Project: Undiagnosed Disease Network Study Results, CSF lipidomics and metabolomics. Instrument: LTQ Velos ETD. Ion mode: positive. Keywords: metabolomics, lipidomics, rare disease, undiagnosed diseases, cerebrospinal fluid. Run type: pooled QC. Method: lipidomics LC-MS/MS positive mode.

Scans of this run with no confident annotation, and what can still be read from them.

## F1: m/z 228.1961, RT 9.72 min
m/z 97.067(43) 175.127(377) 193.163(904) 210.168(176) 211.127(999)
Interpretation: Tentative composition C13H26NO2+. A better scan would help confirm this. Much of the strong signal is not assigned to this ion.

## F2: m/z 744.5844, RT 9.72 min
m/z 97.101(79)[C7H13+] 111.117(57)[C8H15+] 117.091(124)[C6H13O2+] 131.071(53)[C6H11O3+] 133.086(999)[C6H13O3+] 177.113(357)[C8H17O4+] 221.139(67)[C10H21O5+] 313.311(55)[C20H41O2+]
Interpretation: [M+NH4]+ of C38H78O12; a weak lead is CCCCCCCCCCCCCCCCOCCOCCOCCOCCOCCOCCOCCOCCOCCOCCOCCO or something close to it. Estimated probability 0.62.
Chance of each structure for C38H78O12 [M+NH4]+: CCCCCCCCCCCCCCCCOCCOCCOCCOCCOCCOCCOCCOCCOCCOCCOCCO: 0.62; not listed: 0.38

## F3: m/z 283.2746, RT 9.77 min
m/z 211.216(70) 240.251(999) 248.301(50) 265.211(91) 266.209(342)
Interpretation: Tentative composition C17H35N2O+. A better scan would help confirm this. Much of the strong signal is not assigned to this ion.

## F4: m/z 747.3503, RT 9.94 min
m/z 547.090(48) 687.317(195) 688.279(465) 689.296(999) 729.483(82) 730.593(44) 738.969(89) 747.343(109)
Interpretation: Losses from the precursor: C3H9N to 688.279. Tentative formulas, best first: C41H51N2O11+ 0.17.

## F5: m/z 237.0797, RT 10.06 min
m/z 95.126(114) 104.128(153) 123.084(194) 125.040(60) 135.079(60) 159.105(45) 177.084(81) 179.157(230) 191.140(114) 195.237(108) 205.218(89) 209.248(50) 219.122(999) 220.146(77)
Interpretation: Tentative composition C12H14ClN2O+. A better scan would help confirm this. Much of the strong signal is not assigned to this ion.

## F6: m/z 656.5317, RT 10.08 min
m/z 97.101(85)[C7H13+] 111.117(55)[C8H15+] 117.091(103)[C6H13O2+] 133.086(999) 177.113(269)
Interpretation: [M+NH4]+ of C34H70O10; a weak lead is CCCCCCCCCCCCCCCCOCCOCCOCCOCCOCCOCCOCCOCCOCCO or something close to it. Estimated probability 0.63.
Chance of each structure for C34H70O10 [M+NH4]+: CCCCCCCCCCCCCCCCOCCOCCOCCOCCOCCOCCOCCOCCOCCO: 0.63; not listed: 0.37

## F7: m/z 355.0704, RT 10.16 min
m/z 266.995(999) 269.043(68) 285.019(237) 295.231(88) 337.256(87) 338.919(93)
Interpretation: Likely siloxane background ion. A better scan would help confirm this. Estimated probability 0.93.

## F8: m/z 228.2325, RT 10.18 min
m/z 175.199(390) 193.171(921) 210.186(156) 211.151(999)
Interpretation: Tentative composition C14H30NO+. A better scan would help confirm this. Much of the strong signal is not assigned to this ion.

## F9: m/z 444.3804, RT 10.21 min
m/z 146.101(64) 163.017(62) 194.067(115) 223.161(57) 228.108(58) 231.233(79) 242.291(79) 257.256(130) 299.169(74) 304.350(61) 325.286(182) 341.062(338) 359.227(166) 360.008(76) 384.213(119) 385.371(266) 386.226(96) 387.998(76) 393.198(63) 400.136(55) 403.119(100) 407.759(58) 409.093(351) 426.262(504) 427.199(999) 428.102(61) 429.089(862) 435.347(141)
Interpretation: Likely siloxane background ion. A better scan would help confirm this. Estimated probability 0.93.

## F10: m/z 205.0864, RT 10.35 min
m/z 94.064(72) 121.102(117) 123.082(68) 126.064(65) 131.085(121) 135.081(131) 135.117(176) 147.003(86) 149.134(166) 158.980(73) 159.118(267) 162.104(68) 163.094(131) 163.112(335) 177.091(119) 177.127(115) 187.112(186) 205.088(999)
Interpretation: Tentative composition C12H13O3+. A better scan would help confirm this.

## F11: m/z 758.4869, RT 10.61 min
m/z 281.071(74) 374.127(244)[C22H18N2O4+•] 407.288(40)[C18H39N4O6+] 429.102(50) 503.047(97) 505.209(999)[C27H29N4O6+] 609.180(58) 673.061(97) 697.801(70) 698.716(155) 699.849(207) 700.726(108) 701.499(153) 702.578(142) 703.524(48) 720.021(45) 722.553(61) 723.475(42) 740.394(131) 741.576(233)
Interpretation: Tentative composition C44H64N5O6+. This ion alone may not settle the call. Estimated probability 0.50.

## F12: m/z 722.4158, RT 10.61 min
m/z 191.144(30)[C13H19O+] 213.126(203)[C13H18NaO+] 532.280(570)[C29H39N3NaO5+] 722.416(999)[C42H57N3NaO6+ precursor]
Interpretation: [M+Na]+ of C42H57N3O6; best candidate, uncertain: Antioxidant TH-1790, Cc1cc(C(C)(C)C)c(O)c(C)c1Cn1c(=O)n(Cc2c(C)cc(C(C)(C)C)c(O)c2C)c(=O)n(Cc2c(C)cc(C(C)(C)C)c(O)c2C)c1=O. Estimated probability 0.57.
Chance of each structure for C42H57N3O6 [M+Na]+: Antioxidant TH-1790, Cc1cc(C(C)(C)C)c(O)c(C)c1Cn1c(=O)n(Cc2c(C)cc(C(C)(C)C)c(O)c2C)c(=O)n(Cc2c(C)cc(C(C)(C)C)c(O)c2C)c1=O: 0.57; CCc1cc(Cn2c(=O)n(Cc3cc(CC)c(O)c(C(C)(C)C)c3)c(=O)n(Cc3cc(CC)c(O)c(C(C)(C)C)c3)c2=O)cc(C(C)(C)C)c1O: 0.04; CC(C)c1cc(Cn2c(=O)n(Cc3cc(C(C)C)c(O)c(C(C)C)c3)c(=O)n(Cc3cc(C(C)C)c(O)c(C(C)C)c3)c2=O)cc(C(C)C)c1O: 0.04; not listed: 0.35

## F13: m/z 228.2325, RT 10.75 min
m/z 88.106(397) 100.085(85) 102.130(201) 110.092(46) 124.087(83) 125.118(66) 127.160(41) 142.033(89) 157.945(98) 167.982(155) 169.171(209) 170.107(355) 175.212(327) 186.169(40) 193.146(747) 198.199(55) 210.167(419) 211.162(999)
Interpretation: Tentative composition C14H30NO+. A better scan would help confirm this.

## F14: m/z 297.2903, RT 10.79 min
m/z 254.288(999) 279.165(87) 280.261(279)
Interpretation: Tentative composition C18H37N2O+. A better scan would help confirm this. Much of the strong signal is not assigned to this ion.

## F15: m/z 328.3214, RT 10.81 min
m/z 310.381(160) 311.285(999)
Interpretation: Composition C20H42NO2+; not identified further.

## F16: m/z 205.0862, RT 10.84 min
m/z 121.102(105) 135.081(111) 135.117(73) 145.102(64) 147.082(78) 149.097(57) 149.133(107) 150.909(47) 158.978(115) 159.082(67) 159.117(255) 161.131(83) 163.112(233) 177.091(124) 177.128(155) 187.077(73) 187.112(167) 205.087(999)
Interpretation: Tentative composition C12H13O3+. A better scan would help confirm this.

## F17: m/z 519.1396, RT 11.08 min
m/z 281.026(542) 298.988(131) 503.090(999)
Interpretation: Likely siloxane background ion. A better scan would help confirm this. Estimated probability 0.93.

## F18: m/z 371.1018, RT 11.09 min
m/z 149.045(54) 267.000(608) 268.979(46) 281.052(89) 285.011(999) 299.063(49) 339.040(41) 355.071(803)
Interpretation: Likely siloxane background ion. A better scan would help confirm this. Estimated probability 0.93.

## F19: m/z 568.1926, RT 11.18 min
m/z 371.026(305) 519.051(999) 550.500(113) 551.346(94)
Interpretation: Likely siloxane background ion. A better scan would help confirm this. Estimated probability 0.93.
